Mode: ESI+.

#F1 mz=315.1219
strong (>30%): 149.0596 [C9H9O2+ (loss of C9H10O3)]
medium (5-30%): 105.0338 [C7H5O+] 150.0631
Call: Likely Diethylene glycol dibenzoate, O=C(OCCOCCOC(=O)c1ccccc1)c1ccccc1 or a close isomer (C18H18O5, [M+H]+). Retention 0.2 min.
Chance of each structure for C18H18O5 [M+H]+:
  Diethylene glycol dibenzoate, O=C(OCCOCCOC(=O)c1ccccc1)c1ccccc1 (0.42)
  something else (0.58)

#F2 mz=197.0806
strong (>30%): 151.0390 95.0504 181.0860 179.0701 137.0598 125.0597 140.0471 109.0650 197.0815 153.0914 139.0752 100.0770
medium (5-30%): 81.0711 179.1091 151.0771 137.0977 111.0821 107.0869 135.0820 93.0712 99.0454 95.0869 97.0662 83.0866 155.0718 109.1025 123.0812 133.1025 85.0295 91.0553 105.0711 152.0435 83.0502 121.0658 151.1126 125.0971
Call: Ion C10H13O4+, likely [M+H]+ of C10H12O4; structure open. Retention 0.4 min.

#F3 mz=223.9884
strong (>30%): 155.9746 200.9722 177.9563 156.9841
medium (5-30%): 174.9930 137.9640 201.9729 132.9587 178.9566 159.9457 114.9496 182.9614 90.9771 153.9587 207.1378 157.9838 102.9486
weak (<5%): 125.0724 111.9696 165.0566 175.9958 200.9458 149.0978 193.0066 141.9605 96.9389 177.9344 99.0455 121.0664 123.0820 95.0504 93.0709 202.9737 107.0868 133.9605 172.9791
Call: Reads as inorganic or metal-containing ion. Retention 0.1 min.

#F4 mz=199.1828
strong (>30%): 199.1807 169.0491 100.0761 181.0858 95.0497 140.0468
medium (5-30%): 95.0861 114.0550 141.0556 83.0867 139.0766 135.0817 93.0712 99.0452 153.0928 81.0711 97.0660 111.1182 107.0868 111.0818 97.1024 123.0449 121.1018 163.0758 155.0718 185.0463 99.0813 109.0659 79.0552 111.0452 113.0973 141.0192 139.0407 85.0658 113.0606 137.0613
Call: Small ions: 100.0761 C5H10NO+, 95.0861 C7H11+. No formula scored well. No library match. Retention 0.3 min.

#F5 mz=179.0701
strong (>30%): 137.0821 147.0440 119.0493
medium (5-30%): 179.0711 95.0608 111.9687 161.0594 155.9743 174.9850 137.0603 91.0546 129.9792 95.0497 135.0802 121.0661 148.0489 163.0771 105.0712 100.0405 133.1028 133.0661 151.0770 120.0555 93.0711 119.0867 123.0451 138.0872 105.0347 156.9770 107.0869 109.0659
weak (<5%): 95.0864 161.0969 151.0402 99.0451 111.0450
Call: Ion formula C10H11O3+; adduct and structure open. A better scan would help confirm this. Retention 0.1 min.

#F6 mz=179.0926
strong (>30%): 137.0821 [C6H9N4+ (loss of C2H2O)]
medium (5-30%): 95.0608 [C5H7N2+ (loss of C3H4N2O)] 179.0948 [precursor] 147.0440 138.0859 119.0492
weak (<5%): 120.0561 [C6H6N3+ (loss of C2H5NO)] 161.0839 135.0803 161.0602 91.0546 163.0773 121.0661 110.0726 151.0771 105.0347 93.0711 121.1024 95.0868 133.1026 105.0712 107.0866 109.0661 81.0709 123.0818 123.0449 99.0449 161.0966
Call: Ion C8H11N4O+, likely [M+H]+ of C8H10N4O; structure open. A better scan would help confirm this. Retention 0.3 min.

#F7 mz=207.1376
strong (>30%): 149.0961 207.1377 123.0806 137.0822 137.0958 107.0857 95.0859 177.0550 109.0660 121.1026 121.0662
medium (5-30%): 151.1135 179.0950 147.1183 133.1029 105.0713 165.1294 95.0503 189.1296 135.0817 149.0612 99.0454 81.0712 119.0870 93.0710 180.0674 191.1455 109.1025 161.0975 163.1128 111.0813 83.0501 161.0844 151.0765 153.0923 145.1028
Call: Ion C13H19O2+, likely [M+H]+ of C13H18O2; structure open. Retention 0.2 min.

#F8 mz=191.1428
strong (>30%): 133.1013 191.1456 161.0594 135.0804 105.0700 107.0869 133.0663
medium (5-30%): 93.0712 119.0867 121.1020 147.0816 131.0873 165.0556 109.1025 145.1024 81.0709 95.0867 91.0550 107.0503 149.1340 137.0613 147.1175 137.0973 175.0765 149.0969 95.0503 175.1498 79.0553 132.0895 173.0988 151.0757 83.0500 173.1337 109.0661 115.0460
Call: Neutral losses: C2H6O to 145.1024. Small ions: 147.1175 C11H15+, 105.0700 C8H9+. No formula scored well. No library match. Retention 0.2 min.

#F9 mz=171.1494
strong (>30%): 171.1491 [precursor] 89.0714 [C3H9N2O+ (loss of C6H10)] 139.0389
medium (5-30%): 111.0444 83.0860 [C6H11+ (loss of C3H8N2O)] 107.0859 [C8H11+ (loss of CH8N2O)] 125.0962 97.1026 83.0498 [C5H7O+ (loss of C4H12N2)] 93.0702 [C7H9+ (loss of C2H10N2O)] 99.0444 111.0806 [C7H11O+ (loss of C2H8N2)] 95.0860 [C7H11+ (loss of C2H8N2O)] 79.0554 81.0712 153.0927 101.0247
weak (<5%): 109.1027 95.0504 97.0661 140.0435 85.0296 113.0612 125.0611 99.0817 127.0769 135.0814 85.0655 109.0657 112.0486 143.1076 93.0343 156.0394 155.1078 153.1293 81.0345
Call: Ion C9H19N2O+, likely [M+H]+ of C9H18N2O; structure open. Retention 0.1 min.
Chance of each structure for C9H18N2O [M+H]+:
  3-Cyclohexyl-1,1-dimethylurea, CN(C)C(=O)NC1CCCCC1 (0.24)
  1-Cyclohexyl-3-ethylurea, CCNC(=O)NC1CCCCC1 (0.05)
  something else (0.71)

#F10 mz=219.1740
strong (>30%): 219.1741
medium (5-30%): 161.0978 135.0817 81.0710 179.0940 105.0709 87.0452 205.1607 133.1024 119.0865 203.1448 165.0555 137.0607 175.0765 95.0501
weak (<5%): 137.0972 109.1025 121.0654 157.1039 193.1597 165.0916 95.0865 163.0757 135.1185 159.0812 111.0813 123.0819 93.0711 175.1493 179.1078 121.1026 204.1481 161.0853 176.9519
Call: Tentative composition C15H23O+. Retention 0.2 min.

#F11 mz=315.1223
strong (>30%): 149.0596 [C9H9O2+ (loss of C9H10O3)]
medium (5-30%): 105.0338 [C7H5O+] 150.0630
Call: Likely Diethylene glycol dibenzoate, O=C(OCCOCCOC(=O)c1ccccc1)c1ccccc1 or a close isomer (C18H18O5, [M+H]+). Retention 0.1 min.
Chance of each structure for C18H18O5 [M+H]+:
  Diethylene glycol dibenzoate, O=C(OCCOCCOC(=O)c1ccccc1)c1ccccc1 (0.42)
  something else (0.58)

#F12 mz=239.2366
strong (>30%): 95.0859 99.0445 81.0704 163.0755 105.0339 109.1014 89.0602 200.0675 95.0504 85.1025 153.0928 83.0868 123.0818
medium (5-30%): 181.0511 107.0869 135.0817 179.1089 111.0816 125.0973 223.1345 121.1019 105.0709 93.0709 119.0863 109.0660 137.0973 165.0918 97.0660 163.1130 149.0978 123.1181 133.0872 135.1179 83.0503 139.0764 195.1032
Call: Tentative composition C16H31O+. Retention 0.2 min.

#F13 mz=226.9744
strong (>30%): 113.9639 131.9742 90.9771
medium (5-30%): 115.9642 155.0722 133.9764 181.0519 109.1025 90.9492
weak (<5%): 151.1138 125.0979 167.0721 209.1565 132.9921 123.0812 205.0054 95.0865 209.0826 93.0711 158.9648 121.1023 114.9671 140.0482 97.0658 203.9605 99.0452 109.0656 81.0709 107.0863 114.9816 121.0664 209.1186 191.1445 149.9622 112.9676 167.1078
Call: Reads as inorganic or metal-containing ion. A better scan would help confirm this. Retention 0.1 min.

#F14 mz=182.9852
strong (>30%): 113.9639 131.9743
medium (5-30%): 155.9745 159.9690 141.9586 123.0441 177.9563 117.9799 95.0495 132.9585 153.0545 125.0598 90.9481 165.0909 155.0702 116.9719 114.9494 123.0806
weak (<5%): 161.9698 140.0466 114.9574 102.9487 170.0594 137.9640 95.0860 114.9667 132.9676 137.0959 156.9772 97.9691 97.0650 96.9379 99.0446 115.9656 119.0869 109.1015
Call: Reads as iron adduct ion (FeC5H7N2O2+). A better scan would help confirm this. Retention 0.1 min.

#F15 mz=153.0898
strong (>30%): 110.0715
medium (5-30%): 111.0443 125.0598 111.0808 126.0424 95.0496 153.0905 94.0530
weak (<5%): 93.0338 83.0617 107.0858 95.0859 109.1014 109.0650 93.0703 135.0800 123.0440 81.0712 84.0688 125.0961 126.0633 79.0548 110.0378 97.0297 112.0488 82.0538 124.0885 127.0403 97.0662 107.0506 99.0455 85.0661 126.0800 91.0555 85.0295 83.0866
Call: Ion C9H13O2+, likely [M+H]+ of C9H12O2; structure open. Retention 0.3 min.

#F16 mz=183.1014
strong (>30%): 123.0442 [C7H7O2+ (loss of C3H8O)] 170.0573 153.0545 [C8H9O3+ (loss of C2H6)] 95.0496 [C6H7O+ (loss of C4H8O2)] 125.0598 [C7H9O2+ (loss of C3H6O)] 165.0908 [C10H13O2+ (loss of H2O)] 123.0806 99.0445 [C5H7O2+ (loss of C5H8O)] 95.0860 [C7H11+ (loss of C3H4O3)] 155.0699 [C8H11O3+ (loss of C2H4)]
medium (5-30%): 183.1018 [precursor] 137.0961 [C9H13O+ (loss of CH2O2)] 140.0467 [C7H8O3+•] 97.0653 [C6H9O+ (loss of C4H6O2)] 154.0623 [C8H10O3+•] 93.0702 [C7H9+ (loss of C3H6O3)] 81.0706 [C6H9+ (loss of C4H6O3)] 169.0495 109.1015 [C8H13+ (loss of C2H2O3)] 147.0803 [C10H11O+ (loss of 2 H2O)] 157.0515 155.1085 119.0869 139.0769 153.0201 137.0612 155.0357 109.0662 83.0866 124.0481 107.0865 [C8H11+ (loss of C2H4O3)]
weak (<5%): 85.0657 [C5H9O+ (loss of C5H6O2)] 105.0710 96.0535 121.1022 111.0817
Call: Ion C10H15O3+, likely [M+H]+ of C10H14O3; structure open. Retention 0.3 min.

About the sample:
Source given for the study: drinking fountain
MS platform: Q Exactive
Preparation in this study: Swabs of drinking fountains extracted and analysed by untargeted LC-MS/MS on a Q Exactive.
Material: drinking fountain swab
Setting: public drinking fountain
Data set: Wide MS Course Human Habitat Group 5
